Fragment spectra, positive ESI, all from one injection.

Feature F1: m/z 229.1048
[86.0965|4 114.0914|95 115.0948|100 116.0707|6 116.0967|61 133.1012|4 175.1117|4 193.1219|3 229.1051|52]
The ion is C9H18NaO5+. Another ion of the same compound would help confirm this. Some main peaks are unassigned, so the spectrum may be mixed. RT 160 s.

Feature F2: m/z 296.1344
[88.0759|28 [C4H10NO+] 97.0286|13 [C5H5O2+] 102.0550|14 [C4H8NO2+] 116.0706|35 [C5H10NO2+] 126.0550|32 [C6H8NO2+] 138.0546|28 [C7H8NO2+] 144.0654|16 [C6H10NO3+] 186.0766|11 [C8H12NO4+] 204.0868|27 [C8H14NO5+ (loss of C3H8O3)] 246.0970|12 [C10H16NO6+ (loss of CH6O2)] 260.1120|22 [C11H18NO6+ (loss of 2 H2O)] 264.1086|36 [C10H18NO7+ (loss of CH4O)] 278.1236|66 [C11H20NO7+ (loss of H2O)] 296.1335|100 [C11H22NO8+ (precursor)]]
Likely formula C11H21NO8 ([M+H]+, ion C11H22NO8+). A better scan would help confirm this. RT 47 s.

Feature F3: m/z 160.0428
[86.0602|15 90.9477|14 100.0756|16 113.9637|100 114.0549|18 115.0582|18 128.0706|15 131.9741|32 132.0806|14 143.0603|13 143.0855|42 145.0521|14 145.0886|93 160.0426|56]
Best ion formula, uncertain: C6H10NO2S+. RT 170 s.

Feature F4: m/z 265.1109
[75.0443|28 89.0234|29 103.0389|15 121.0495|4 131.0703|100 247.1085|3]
Candidate ion formulas, none certain: C11H21O5S+ (score 0.62, explains 88%). If right, neutral C11H20O5S, [M+H]+. Under C11H21O5S+: assigned ions: 131.0703 C6H11O3+, 103.0389 C4H7O3+, 89.0234 C3H5O3+, 75.0443 C3H7O2+. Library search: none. RT 119 s.

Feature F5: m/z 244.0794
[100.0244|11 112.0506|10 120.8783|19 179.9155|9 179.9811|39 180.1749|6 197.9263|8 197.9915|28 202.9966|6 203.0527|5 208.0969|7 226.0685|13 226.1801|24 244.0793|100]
Likely formula C8H15NO6 ([M+Na]+, ion C8H15NNaO6+). RT 45 s.

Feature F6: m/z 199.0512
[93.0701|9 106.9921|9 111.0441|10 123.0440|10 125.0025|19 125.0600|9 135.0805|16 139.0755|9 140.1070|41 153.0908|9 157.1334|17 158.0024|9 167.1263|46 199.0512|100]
The ion is C6H12N2NaO2S+. Another ion of the same compound would help confirm this. RT 169 s.

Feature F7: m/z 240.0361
[78.9673|60 [CH3S2+] 87.0442|35 [C4H7O2+] 88.0393|12 [C3H6NO2+] 94.9620|36 [CH3OS2+] 106.9620|15 [C2H3OS2+] 134.0270|100 [C4H8NO2S+] 136.9726|58 [C3H5O2S2+] 154.9836|4 180.0148|17 [C5H10NO2S2+ (loss of C2H4O2)] 222.1120|4 222.1493|6 223.0094|38 [C7H11O4S2+ (loss of NH3)] 240.0359|22 [C7H14NO4S2+ (precursor)]]
Likely formula C7H13NO4S2 ([M+H]+, ion C7H14NO4S2+). RT 136 s.

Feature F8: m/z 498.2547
[85.0285|18 [C4H5O2+] 98.0601|15 [C5H8NO+] 100.0758|10 [C5H10NO+] 114.0915|9 [C6H12NO+] 116.0708|6 [C5H10NO2+] 118.0863|100 [C5H12NO2+] 142.0861|17 [C7H12NO2+] 160.0969|27 [C7H14NO3+] 174.1124|23 [C8H16NO3+] 220.1188|8 [C9H18NO5+] 264.1453|7 320.1700|14 [C14H26NO7+] 352.1965|61 [C15H30NO8+] 498.2563|84 [C21H40NO12+ (precursor)]]
Likely formula C21H39NO12 ([M+H]+, ion C21H40NO12+). RT 164 s.

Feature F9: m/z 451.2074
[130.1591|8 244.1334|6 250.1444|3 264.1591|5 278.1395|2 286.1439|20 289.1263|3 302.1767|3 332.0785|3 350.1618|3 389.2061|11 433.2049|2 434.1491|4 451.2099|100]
Small ions: 130.1591 C8H20N+. Formula: undetermined. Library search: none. RT 181 s.

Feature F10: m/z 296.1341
[86.0965|17 97.0285|87 [C5H5O2+] 103.0390|89 [C4H7O3+] 123.0440|26 [C7H7O2+] 127.0390|70 [C6H7O3+] 139.0389|39 [C7H7O3+] 145.0495|15 [C6H9O4+] 165.0546|31 [C9H9O3+] 187.0600|62 [C8H11O5+] 204.1384|25 219.0865|23 [C9H15O6+ (loss of C2H7NO2)] 229.0706|19 [C10H13O6+ (loss of CH9NO2)] 247.0814|21 [C10H15O7+ (loss of CH7NO)] 250.1438|100]
Likely formula C11H18O8 ([M+NH4]+, ion C11H22NO8+). RT 144 s.

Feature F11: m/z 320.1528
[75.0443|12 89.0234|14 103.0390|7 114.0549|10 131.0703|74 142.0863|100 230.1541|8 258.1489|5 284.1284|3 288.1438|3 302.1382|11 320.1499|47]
Small ions: 142.0863 C7H12NO2+, 131.0703 C6H11O3+, 114.0549 C5H8NO2+, 103.0390 C4H7O3+, 89.0234 C3H5O3+, 75.0443 C3H7O2+. Candidate ion formulas, none certain: C14H26NO5S+ (score 0.33, explains 72%). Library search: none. RT 134 s.

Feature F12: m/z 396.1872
[83.0494|20 [C5H7O+] 84.0446|17 [C4H6NO+] 96.0444|14 [C5H6NO+] 98.0600|14 [C5H8NO+] 111.0440|27 [C6H7O2+] 126.0549|74 [C6H8NO2+] 128.0706|18 [C6H10NO2+] 138.0549|100 [C7H8NO2+] 144.0654|45 [C6H10NO3+] 168.0656|38 [C8H10NO3+] 170.0810|47 [C8H12NO3+] 186.0760|45 [C8H12NO4+] 188.0917|18 [C8H14NO4+] 204.0866|56 [C8H14NO5+]]
[M+H]+ of C16H29NO10; a weak lead is COC1OC(C)C(OC2OC(CO)C(O)C(OC)C2NC(C)=O)C(O)C1O or something close to it. Class: Organooxygen compounds. RT 143 s.

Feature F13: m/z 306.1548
[87.0443|33 [C4H7O2+] 88.0759|19 [C4H10NO+] 98.0604|20 [C5H8NO+] 110.0601|19 [C6H8NO+] 126.0550|23 [C6H8NO2+] 130.0863|100 [C6H12NO2+] 131.0704|28 [C6H11O3+] 142.0500|25 [C6H8NO3+] 178.0711|24 [C6H12NO5+] 211.1081|24 229.1188|32 262.1800|33 274.1280|27 [C12H20NO6+ (loss of CH4O)] 288.1455|22]
Best ion formula, uncertain: C13H24NO7+. RT 90 s.

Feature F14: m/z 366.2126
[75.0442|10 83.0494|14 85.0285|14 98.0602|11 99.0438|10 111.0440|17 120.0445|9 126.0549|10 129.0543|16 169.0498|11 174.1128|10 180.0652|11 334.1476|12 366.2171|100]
Candidate ion formulas, none certain: C16H32NO8+ (score 0.85, explains 95%). Under C16H32NO8+: fragment formulas: 180.0652 C9H10NO3+, 174.1128 C8H16NO3+, 169.0498 C8H9O4+, 129.0543 C6H9O3+, 111.0440 C6H7O2+, 99.0438 C5H7O2+, 85.0285 C4H5O2+, 83.0494 C5H7O+, 75.0442 C3H7O2+. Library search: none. RT 111 s.

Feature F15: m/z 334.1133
[116.0706|85 [C5H10NO2+] 126.0549|32 [C6H8NO2+] 150.0549|29 [C8H8NO2+] 158.0815|26 [C7H12NO3+] 168.0654|59 [C8H10NO3+] 178.0500|33 [C9H8NO3+] 186.0761|100 [C8H12NO4+] 196.0603|26 [C9H10NO4+] 210.0758|41 [C10H12NO4+] 228.0864|47 [C10H14NO5+] 256.0801|24 266.0659|39 [C12H12NO6+ (loss of CH8O3)] 299.1116|24 316.1596|18]
Likely formula C13H19NO9 ([M+H]+, ion C13H20NO9+). RT 217 s.

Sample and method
Source given for the study: environmental samples
MS platform: Q Exactive
Preparation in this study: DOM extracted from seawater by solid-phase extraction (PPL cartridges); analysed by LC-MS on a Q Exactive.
Method: Q Exactive LC-MS
Material: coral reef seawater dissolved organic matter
Extract: solid-phase extraction (PPL)
Setting: coral reef
Dataset: DOM - Curacao Coral Reef
Accession: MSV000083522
